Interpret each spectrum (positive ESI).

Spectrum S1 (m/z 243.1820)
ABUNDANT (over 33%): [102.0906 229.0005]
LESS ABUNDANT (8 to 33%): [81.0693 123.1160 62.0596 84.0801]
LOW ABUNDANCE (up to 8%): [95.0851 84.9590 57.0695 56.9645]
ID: Small ions: 123.1160 C9H15+, 102.0906 C5H12NO+, 95.0851 C7H11+, 84.0801 C5H10N+, 81.0693 C6H9+, 62.0596 C2H8NO+, 57.0695 C4H9+. tR 6.3 min.

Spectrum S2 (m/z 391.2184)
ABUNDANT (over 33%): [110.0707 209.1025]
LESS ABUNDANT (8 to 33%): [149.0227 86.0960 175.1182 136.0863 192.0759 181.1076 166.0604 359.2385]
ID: Small ions: 136.0863 C7H10N3+, 110.0707 C5H8N3+, 86.0960 C5H12N+. Possible markers: 110.0707 (histidine immonium), 86.0960 (leucine or isoleucine immonium). tR 6.3 min.

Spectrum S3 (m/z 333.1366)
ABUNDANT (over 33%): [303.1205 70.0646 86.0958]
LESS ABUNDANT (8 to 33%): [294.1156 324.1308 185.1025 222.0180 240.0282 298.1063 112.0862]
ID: Small ions: 112.0862 C5H10N3+, 86.0958 C5H12N+, 70.0646 C4H8N+. Possible markers: 86.0958 (leucine or isoleucine immonium), 70.0646 (proline immonium). tR 6.4 min.

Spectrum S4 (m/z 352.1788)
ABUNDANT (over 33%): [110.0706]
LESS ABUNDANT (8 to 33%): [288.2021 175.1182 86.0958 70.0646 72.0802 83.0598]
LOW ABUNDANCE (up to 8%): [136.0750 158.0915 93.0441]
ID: Small ions: 158.0915 C6H12N3O2+, 136.0750 C8H10NO+, 110.0706 C5H8N3+, 93.0441 C5H5N2+, 86.0958 C5H12N+, 83.0598 C4H7N2+, 72.0802 C4H10N+, 70.0646 C4H8N+. Possible markers: 110.0706 (histidine immonium). tR 6.4 min.

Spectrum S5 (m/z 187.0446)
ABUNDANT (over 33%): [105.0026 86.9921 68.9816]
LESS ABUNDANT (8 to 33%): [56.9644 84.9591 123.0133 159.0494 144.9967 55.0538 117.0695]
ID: Neutral losses: CO to 159.0494, C3H6 to 144.9967. tR 6.4 min.

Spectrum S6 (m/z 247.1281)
ABUNDANT (over 33%): [86.0958 [C5H12N+]]
LESS ABUNDANT (8 to 33%): [74.0231 [C2H4NO2+] 70.0282 [C3H4NO+] 201.1226 [C9H17N2O3+ (loss of CH2O2)] 132.1012 [C6H14NO2+] 56.9644 98.9747 84.9590 93.0693 [C7H9+] 135.1163]
ID: C10H19N2O5+; most likely C10H18N2O5 as [M+H]+. No structure assigned. Likely class: Carboxylic acids and derivatives. tR 6.4 min.
Chance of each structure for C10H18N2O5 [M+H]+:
Asp-Ile, CCC(C)C(NC(=O)C(N)CC(=O)O)C(=O)O (0.22)
beta-Aspartylleucine, CC(C)CC(NC(=O)CC(N)C(=O)O)C(=O)O (0.13)
Leu-Asp, CC(C)CC(N)C(=O)NC(CC(=O)O)C(=O)O (0.07)
Ile-Asp, CCC(C)C(N)C(=O)NC(CC(=O)O)C(=O)O (0.05)
aspartylleucine, CC(C)CC(NC(=O)C(N)CC(=O)O)C(=O)O (0.03)
not listed (0.50)

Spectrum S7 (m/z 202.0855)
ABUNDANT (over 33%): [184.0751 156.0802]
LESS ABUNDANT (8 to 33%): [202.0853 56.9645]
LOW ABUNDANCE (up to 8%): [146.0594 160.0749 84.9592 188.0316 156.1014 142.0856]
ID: Tentative formulas, best first: C12H12NO2+ (score 0.91, explains 43%). Top candidate: [M+H]+ of C12H11NO2. Under C12H12NO2+: assigned ions: 184.0751 C12H10NO+, 160.0749 C10H10NO+, 156.0802 C11H10N+, 146.0594 C9H8NO+. Neutral losses: H2O to 184.0751, CH2O2 to 156.0802. tR 6.5 min.

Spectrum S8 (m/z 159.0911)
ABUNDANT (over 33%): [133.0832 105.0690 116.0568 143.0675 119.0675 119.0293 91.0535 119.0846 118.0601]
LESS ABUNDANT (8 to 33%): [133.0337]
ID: Composition C10H11N2+; not identified further. This scan alone may not settle the call. Some main peaks are unassigned, so the spectrum may be mixed. tR 6.7 min.

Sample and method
Organism: Homo sapiens
MS platform: Orbitrap Fusion Lumos
Run details: group: suite 3 material C; material: plasma (NIST RM 8231 suite); method: C18 HSS T3, positive mode; extract: cold ethanol protein precipitation
Project: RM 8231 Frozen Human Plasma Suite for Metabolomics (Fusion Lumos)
